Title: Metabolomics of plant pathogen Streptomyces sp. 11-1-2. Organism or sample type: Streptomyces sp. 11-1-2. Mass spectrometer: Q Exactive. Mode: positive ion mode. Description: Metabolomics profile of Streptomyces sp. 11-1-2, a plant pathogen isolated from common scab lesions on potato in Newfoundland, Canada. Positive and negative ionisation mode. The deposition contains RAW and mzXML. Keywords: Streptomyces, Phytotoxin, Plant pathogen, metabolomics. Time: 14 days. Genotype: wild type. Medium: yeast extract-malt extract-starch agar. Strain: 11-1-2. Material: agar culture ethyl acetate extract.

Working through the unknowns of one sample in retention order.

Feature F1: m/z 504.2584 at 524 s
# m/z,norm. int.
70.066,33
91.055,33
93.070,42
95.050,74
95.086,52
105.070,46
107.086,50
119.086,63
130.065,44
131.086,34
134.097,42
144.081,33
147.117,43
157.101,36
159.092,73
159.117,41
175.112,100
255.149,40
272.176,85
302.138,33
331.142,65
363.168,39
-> Likely formula C27H37NO8 ([M+H]+, ion C27H38NO8+). A better scan would help confirm this. Confidence 0.73.
Assigned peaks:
70.066 C4H8N+
91.055 C7H7+
93.070 C7H9+
95.050 C6H7O+
95.086 C7H11+
105.070 C8H9+
107.086 C8H11+
119.086 C9H11+
130.065 C9H8N+
131.086 C10H11+
134.097 C9H12N+
144.081 C10H10N+
147.117 C11H15+
157.101 C12H13+
159.117 C12H15+
175.112 C12H15O+
302.138 C17H20NO4+
331.142 C18H21NO5+•
363.168 C19H25NO6+•
Structure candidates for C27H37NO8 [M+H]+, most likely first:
COC1CCC=C(C)C(=O)NC2=CC(=O)C(O)=C(C2=O)C2OC(C(C)C=C(C)C1O)C(OC)CC2C 0.21
other 0.79

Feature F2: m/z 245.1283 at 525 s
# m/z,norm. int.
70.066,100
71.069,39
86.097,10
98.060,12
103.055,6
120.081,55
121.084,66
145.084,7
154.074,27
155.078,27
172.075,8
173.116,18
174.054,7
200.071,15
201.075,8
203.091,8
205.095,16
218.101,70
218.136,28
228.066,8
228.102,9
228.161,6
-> Likely cyclo(L-Phe-D-Pro), O=C1NC(Cc2ccccc2)C(=O)N2CCCC12 or a close isomer (C14H16N2O2, [M+H]+). Some main peaks are unassigned, so the spectrum may be mixed.

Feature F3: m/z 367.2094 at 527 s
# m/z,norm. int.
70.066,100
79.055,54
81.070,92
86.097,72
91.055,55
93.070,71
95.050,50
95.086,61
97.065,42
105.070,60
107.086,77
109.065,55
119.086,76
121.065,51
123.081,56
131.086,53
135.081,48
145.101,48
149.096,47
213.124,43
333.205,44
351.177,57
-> Low-mass fragments fit 149.096 C10H13O+, 145.101 C11H13+, 135.081 C9H11O+, 131.086 C10H11+, 123.081 C8H11O+, 121.065 C8H9O+, 119.086 C9H11+, 109.065 C7H9O+, 107.086 C8H11+, 105.070 C8H9+, 97.065 C6H9O+, 95.086 C7H11+, 95.050 C6H7O+, 93.070 C7H9+, 91.055 C7H7+, 86.097 C5H12N+, 81.070 C6H9+, 79.055 C6H7+. Commonly read as 91.055 (benzyl or tropylium), 86.097 (leucine or isoleucine immonium), though other structures fit.

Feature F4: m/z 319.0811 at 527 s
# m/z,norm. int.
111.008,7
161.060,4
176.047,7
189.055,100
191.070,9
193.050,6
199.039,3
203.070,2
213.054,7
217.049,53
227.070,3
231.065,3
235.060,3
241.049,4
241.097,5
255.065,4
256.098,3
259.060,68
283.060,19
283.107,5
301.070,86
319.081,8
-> Likely Octoketide 4b, Cc1cc(O)cc2c1C(=O)CC(O)(Cc1cc(=O)cc(O)o1)O2 (C16H14O7, [M+H]+). Confidence 0.72.
Assigned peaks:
111.008 C5H3O3+ (piece *c1cc(=O)cc(O)o1)
161.060 C10H9O2+
189.055 C11H9O3+
191.070 C11H11O3+
193.050 C10H9O4+ (piece *C1(O)CC(=O)c2c(C)cc(O)cc2O1)
213.054 C13H9O3+
217.049 C12H9O4+
241.049 C14H9O4+
259.060 C14H11O5+
283.060 C16H11O5+
301.070 C16H13O6+
319.081 precursor
Structure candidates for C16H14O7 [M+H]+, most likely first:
Octoketide 4b, Cc1cc(O)cc2c1C(=O)CC(O)(Cc1cc(=O)cc(O)o1)O2 0.72
CC1(O)CC(=O)c2c(Cc3cc(O)cc(=O)o3)cc(O)cc2O1 0.04
other 0.24

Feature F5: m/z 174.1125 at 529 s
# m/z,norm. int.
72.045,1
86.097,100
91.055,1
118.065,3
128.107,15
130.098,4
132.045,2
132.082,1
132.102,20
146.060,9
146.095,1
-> [M+H]+ of C8H15NO3; a weak lead is N-acetyl-l-leucine, CC(=O)NC(CC(C)C)C(=O)O or something close to it. Likely class: Carboxylic acids and derivatives. Confidence 0.62.
Assigned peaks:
86.097 C5H12N+
128.107 C7H14NO+
132.102 C6H14NO2+
Structure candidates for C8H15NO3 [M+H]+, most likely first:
N-acetyl-l-leucine, CC(=O)NC(CC(C)C)C(=O)O 0.62
N-Acetyl-allo-isoleucine, CCC(C)C(NC(C)=O)C(=O)O 0.06
N-acetyl-d-norleucine, CCCCC(NC(C)=O)C(=O)O 0.06
other 0.26

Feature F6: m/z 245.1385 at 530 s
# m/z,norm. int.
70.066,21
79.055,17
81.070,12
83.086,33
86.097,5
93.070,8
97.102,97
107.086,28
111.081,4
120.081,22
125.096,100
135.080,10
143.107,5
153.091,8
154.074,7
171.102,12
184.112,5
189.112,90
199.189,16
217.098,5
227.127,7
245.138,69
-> Neutral losses: C6H10O5 to 83.086. Low-mass fragments fit 171.102 C9H15O3+, 143.107 C8H15O2+, 125.096 C8H13O+, 120.081 C8H10N+, 107.086 C8H11+, 97.102 C7H13+, 93.070 C7H9+, 86.097 C5H12N+, 83.086 C6H11+, 81.070 C6H9+. Commonly read as 120.081 (phenylalanine immonium), though other structures fit.

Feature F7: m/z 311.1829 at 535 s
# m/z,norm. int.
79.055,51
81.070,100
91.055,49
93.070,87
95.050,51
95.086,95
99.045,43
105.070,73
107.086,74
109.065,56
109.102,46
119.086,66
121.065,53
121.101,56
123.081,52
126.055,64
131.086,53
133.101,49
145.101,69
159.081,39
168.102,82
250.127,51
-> Low-mass fragments fit 145.101 C11H13+, 133.101 C10H13+, 131.086 C10H11+, 121.101 C9H13+, 119.086 C9H11+, 109.102 C8H13+, 109.065 C7H9O+, 107.086 C8H11+, 105.070 C8H9+, 99.045 C5H7O2+, 95.086 C7H11+, 95.050 C6H7O+, 93.070 C7H9+, 91.055 C7H7+, 81.070 C6H9+. Commonly read as 91.055 (benzyl or tropylium), though other structures fit.

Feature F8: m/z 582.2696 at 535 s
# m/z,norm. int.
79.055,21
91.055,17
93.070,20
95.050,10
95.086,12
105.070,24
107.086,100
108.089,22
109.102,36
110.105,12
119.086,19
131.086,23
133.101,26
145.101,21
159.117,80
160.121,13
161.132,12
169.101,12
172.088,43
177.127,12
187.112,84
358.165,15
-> Formula candidates: C32H40NO9+ (score 0.74, explains 89%). Under C32H40NO9+: main product ions: 358.165 C20H24NO5+, 187.112 C13H15O+, 177.127 C12H17O+, 169.101 C13H13+, 161.132 C12H17+, 159.117 C12H15+, 145.101 C11H13+, 133.101 C10H13+, 131.086 C10H11+, 119.086 C9H11+, 109.102 C8H13+, 107.086 C8H11+, 105.070 C8H9+, 95.086 C7H11+, 95.050 C6H7O+, 93.070 C7H9+, 91.055 C7H7+, 79.055 C6H7+.

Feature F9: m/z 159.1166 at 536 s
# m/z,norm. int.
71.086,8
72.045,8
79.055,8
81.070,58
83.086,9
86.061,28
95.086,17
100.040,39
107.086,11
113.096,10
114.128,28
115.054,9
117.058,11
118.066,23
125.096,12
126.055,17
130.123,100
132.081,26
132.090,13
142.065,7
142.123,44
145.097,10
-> Tentative composition C12H15+. Possibly formed in the source. Some main peaks are unassigned, so the spectrum may be mixed.

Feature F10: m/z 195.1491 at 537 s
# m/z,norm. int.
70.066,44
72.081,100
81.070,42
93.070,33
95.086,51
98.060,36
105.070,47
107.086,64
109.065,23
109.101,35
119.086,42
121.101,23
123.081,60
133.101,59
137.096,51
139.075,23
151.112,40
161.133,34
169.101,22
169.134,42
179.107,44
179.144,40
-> Tentative composition C11H19N2O+. This ion alone may not settle the call. Confidence 0.67.
Assigned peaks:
70.066 C4H8N+
72.081 C4H10N+
81.070 C6H9+
93.070 C7H9+
95.086 C7H11+
98.060 C5H8NO+
105.070 C8H9+
107.086 C8H11+
109.065 C7H9O+
109.101 C8H13+
119.086 C9H11+
121.101 C9H13+
123.081 C8H11O+
133.101 C10H13+
137.096 C9H13O+
151.112 C10H15O+
169.134 C9H17N2O+

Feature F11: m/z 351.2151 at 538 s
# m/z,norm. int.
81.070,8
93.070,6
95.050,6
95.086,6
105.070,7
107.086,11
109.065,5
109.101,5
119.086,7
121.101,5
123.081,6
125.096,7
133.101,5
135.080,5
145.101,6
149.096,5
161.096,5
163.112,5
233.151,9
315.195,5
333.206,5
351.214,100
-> Neutral losses: H2O to 333.206, 2 H2O to 315.195. Low-mass fragments fit 163.112 C11H15O+, 161.096 C11H13O+, 149.096 C10H13O+, 145.101 C11H13+, 135.080 C9H11O+, 133.101 C10H13+, 125.096 C8H13O+, 123.081 C8H11O+, 121.101 C9H13+, 119.086 C9H11+, 109.101 C8H13+, 109.065 C7H9O+, 107.086 C8H11+, 105.070 C8H9+, 95.086 C7H11+, 95.050 C6H7O+, 93.070 C7H9+, 81.070 C6H9+.

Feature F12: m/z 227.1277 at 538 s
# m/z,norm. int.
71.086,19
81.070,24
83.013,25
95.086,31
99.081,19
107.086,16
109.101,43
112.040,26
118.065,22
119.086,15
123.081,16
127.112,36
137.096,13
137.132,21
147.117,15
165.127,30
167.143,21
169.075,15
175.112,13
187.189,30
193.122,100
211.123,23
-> Likely formula C12H18O4 ([M+H]+, ion C12H19O4+). Confidence 0.85.
Assigned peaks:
71.086 C5H11+
81.070 C6H9+
83.013 C4H3O2+
95.086 C7H11+
99.081 C6H11O+
107.086 C8H11+
109.101 C8H13+
119.086 C9H11+
123.081 C8H11O+
127.112 C8H15O+
137.096 C9H13O+
137.132 C10H17+
147.117 C11H15+
165.127 C11H17O+

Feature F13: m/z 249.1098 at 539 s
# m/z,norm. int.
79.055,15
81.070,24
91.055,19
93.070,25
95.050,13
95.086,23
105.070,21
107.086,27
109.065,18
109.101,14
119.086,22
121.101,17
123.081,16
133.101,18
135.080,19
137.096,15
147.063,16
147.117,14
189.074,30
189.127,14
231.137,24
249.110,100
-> Likely formula C12H18O4 ([M+Na]+, ion C12H18NaO4+). Confidence 0.87.
Assigned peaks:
79.055 C6H7+
81.070 C6H9+
91.055 C7H7+
93.070 C7H9+
95.050 C6H7O+
95.086 C7H11+
105.070 C8H9+
107.086 C8H11+
109.065 C7H9O+
109.101 C8H13+
119.086 C9H11+
121.101 C9H13+
123.081 C8H11O+
133.101 C10H13+
135.080 C9H11O+
137.096 C9H13O+
147.117 C11H15+
249.110 precursor

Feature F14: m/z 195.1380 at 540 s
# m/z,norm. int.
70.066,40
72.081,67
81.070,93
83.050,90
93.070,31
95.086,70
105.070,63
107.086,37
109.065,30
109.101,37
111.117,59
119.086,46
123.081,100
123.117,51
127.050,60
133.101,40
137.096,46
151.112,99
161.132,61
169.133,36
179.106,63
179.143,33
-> Low-mass fragments fit 161.132 C12H17+, 151.112 C10H15O+, 137.096 C9H13O+, 133.101 C10H13+, 123.117 C9H15+, 123.081 C8H11O+, 119.086 C9H11+, 111.117 C8H15+, 109.101 C8H13+, 109.065 C7H9O+, 107.086 C8H11+, 105.070 C8H9+, 95.086 C7H11+, 93.070 C7H9+, 83.050 C5H7O+, 81.070 C6H9+.

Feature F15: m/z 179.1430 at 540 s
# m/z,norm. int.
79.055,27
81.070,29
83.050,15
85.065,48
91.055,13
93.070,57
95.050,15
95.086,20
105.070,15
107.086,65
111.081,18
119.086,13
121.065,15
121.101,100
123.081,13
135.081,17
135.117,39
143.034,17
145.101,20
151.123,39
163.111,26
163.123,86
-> Tentative composition C12H19O+. Confidence 0.83.
Assigned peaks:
79.055 C6H7+
81.070 C6H9+
83.050 C5H7O+
85.065 C5H9O+
91.055 C7H7+
93.070 C7H9+
95.050 C6H7O+
95.086 C7H11+
105.070 C8H9+
107.086 C8H11+
111.081 C7H11O+
119.086 C9H11+
121.065 C8H9O+
121.101 C9H13+
123.081 C8H11O+
135.081 C9H11O+
135.117 C10H15+
145.101 C11H13+
163.111 C11H15O+

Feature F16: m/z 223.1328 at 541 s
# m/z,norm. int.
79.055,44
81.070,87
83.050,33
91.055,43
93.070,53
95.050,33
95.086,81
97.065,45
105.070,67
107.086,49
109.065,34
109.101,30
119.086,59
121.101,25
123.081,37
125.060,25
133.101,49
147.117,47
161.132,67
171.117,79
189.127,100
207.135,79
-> Composition C13H19O3+; not identified further. Confidence 0.99.
Assigned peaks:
79.055 C6H7+
81.070 C6H9+
83.050 C5H7O+
91.055 C7H7+
93.070 C7H9+
95.050 C6H7O+
95.086 C7H11+
97.065 C6H9O+
105.070 C8H9+
107.086 C8H11+
109.065 C7H9O+
109.101 C8H13+
119.086 C9H11+
121.101 C9H13+
123.081 C8H11O+
125.060 C7H9O2+
133.101 C10H13+
147.117 C11H15+
161.132 C12H17+

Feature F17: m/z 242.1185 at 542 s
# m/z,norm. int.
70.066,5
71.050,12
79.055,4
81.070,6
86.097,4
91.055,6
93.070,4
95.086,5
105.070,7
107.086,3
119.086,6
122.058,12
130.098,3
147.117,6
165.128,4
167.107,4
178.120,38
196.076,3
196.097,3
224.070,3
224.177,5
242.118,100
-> Low-mass fragments fit 165.128 C11H17O+, 147.117 C11H15+, 119.086 C9H11+, 107.086 C8H11+, 105.070 C8H9+, 95.086 C7H11+, 93.070 C7H9+, 91.055 C7H7+, 86.097 C5H12N+, 81.070 C6H9+, 79.055 C6H7+. Commonly read as 91.055 (benzyl or tropylium), though other structures fit.

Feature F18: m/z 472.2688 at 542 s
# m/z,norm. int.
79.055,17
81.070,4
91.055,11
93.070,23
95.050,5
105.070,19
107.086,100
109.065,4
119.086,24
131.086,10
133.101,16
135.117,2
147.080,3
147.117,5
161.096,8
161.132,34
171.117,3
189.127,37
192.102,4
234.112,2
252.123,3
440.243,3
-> Formula candidates: C27H38NO6+ (score 0.79, explains 100%). Under C27H38NO6+: assigned ions: 189.127 C13H17O+, 161.132 C12H17+, 161.096 C11H13O+, 147.117 C11H15+, 133.101 C10H13+, 131.086 C10H11+, 119.086 C9H11+, 107.086 C8H11+, 105.070 C8H9+, 95.050 C6H7O+, 93.070 C7H9+, 91.055 C7H7+, 79.055 C6H7+.

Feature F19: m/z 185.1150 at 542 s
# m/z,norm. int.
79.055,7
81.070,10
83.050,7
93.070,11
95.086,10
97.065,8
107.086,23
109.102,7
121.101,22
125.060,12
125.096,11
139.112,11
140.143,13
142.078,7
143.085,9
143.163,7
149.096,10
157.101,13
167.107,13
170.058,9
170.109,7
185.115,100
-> Low-mass fragments fit 125.060 C7H9O2+.

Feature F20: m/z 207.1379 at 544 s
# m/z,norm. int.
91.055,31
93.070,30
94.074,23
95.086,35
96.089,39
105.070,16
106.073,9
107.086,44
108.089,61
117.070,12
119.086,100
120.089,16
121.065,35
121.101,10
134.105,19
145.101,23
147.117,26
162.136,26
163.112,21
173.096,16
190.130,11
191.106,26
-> Likely formula C13H18O2 ([M+H]+, ion C13H19O2+). Confidence 0.82.
Assigned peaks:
91.055 C7H7+
93.070 C7H9+
95.086 C7H11+
105.070 C8H9+
107.086 C8H11+
117.070 C9H9+
119.086 C9H11+
121.065 C8H9O+
121.101 C9H13+
145.101 C11H13+
147.117 C11H15+
163.112 C11H15O+
173.096 C12H13O+
191.106 C12H15O2+

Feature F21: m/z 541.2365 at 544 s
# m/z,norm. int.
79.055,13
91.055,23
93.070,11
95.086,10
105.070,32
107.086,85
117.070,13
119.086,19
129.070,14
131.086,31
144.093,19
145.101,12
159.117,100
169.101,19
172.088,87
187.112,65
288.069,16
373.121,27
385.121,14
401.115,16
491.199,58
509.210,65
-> Tentative composition C29H37N2O6S+. Confidence 0.64.
Assigned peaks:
79.055 C6H7+
91.055 C7H7+
93.070 C7H9+
95.086 C7H11+
105.070 C8H9+
107.086 C8H11+
117.070 C9H9+
119.086 C9H11+
129.070 C10H9+
131.086 C10H11+
144.093 C11H12+•
145.101 C11H13+
159.117 C12H15+
169.101 C13H13+
172.088 C12H12O+•
187.112 C13H15O+
288.069 C15H14NO3S+
373.121 C19H21N2O4S+
385.121 C20H21N2O4S+
491.199 C28H31N2O4S+
509.210 C28H33N2O5S+

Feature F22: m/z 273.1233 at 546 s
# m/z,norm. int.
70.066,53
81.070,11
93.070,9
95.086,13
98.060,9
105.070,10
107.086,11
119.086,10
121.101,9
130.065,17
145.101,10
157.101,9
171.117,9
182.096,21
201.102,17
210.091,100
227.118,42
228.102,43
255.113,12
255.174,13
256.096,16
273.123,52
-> Likely formula C15H16N2O3 ([M+H]+, ion C15H17N2O3+). Confidence 0.90.
Assigned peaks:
70.066 C4H8N+
81.070 C6H9+
93.070 C7H9+
95.086 C7H11+
98.060 C5H8NO+
105.070 C8H9+
107.086 C8H11+
119.086 C9H11+
121.101 C9H13+
130.065 C9H8N+
145.101 C11H13+
157.101 C12H13+
171.117 C13H15+
182.096 C13H12N+
201.102 C12H13N2O+
210.091 C14H12NO+
227.118 C14H15N2O+
228.102 C14H14NO2+
255.113 C15H15N2O2+
256.096 C15H14NO3+
273.123 precursor
